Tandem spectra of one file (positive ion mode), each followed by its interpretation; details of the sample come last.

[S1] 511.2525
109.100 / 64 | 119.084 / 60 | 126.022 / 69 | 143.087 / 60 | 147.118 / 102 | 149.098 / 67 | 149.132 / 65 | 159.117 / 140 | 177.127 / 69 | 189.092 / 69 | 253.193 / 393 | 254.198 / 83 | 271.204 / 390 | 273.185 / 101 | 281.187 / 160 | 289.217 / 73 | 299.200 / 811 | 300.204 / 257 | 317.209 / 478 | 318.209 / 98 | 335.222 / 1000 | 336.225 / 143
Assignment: Neutral losses: C6H8O6 to 335.222. Main product ions: 335.222 C20H31O4+, 317.209 C20H29O3+, 299.200 C20H27O2+, 253.193 C19H25+. Ion C26H39O10+, likely [M+H]+ of C26H38O10; structure open. Confidence 0.74. Observed at 248 s.

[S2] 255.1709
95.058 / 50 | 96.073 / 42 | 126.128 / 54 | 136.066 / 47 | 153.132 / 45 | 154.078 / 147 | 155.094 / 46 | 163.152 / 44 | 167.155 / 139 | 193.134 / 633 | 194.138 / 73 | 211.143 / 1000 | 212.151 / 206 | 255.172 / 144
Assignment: Small ions: 167.155 C10H19N2+, 126.128 C8H16N+. Candidate ion formulas, none certain: C13H23N2O3+ (score 0.19, explains 63%). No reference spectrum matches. Observed at 188 s.

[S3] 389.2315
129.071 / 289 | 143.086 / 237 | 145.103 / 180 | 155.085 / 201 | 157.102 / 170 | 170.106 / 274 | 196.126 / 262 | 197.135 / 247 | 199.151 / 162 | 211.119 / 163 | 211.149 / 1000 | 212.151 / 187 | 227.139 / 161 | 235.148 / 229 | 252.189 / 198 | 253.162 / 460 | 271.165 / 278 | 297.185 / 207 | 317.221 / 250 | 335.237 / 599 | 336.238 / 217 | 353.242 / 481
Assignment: Fragments: 297.185 C20H25O2+, 211.149 C16H19+, 155.085 C12H11+, 143.086 C11H11+. Tentative composition C23H33O5+. Much of the strong signal is not assigned to this ion. Observed at 293 s.

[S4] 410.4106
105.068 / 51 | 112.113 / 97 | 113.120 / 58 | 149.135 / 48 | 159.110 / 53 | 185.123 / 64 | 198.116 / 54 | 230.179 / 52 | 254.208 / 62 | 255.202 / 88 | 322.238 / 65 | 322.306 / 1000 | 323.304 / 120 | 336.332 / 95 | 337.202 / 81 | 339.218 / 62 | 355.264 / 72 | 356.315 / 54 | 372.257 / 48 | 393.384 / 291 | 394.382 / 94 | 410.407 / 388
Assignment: Neutral losses: NH3 to 393.384. Tentative composition C25H52N3O+. Much of the strong signal is not assigned to this ion. Observed at 311 s.

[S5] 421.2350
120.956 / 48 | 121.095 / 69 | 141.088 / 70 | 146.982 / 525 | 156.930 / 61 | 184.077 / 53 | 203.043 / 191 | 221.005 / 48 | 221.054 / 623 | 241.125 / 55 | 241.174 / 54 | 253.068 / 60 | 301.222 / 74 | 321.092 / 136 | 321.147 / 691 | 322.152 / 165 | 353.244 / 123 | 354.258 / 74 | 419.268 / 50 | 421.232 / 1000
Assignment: Ion formula C18H39NaO7P+; adduct and structure open. A better scan would help confirm this. Confidence 0.98. Observed at 428 s.

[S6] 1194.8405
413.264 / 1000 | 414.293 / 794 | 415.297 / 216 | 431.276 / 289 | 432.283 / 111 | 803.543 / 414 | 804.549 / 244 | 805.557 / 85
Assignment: Tentative composition C70H116NO14+. This ion alone may not settle the call. Confidence 0.89. Observed at 306 s.

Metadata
Source given for the study: animalia
Acquired on: maXis
Preparation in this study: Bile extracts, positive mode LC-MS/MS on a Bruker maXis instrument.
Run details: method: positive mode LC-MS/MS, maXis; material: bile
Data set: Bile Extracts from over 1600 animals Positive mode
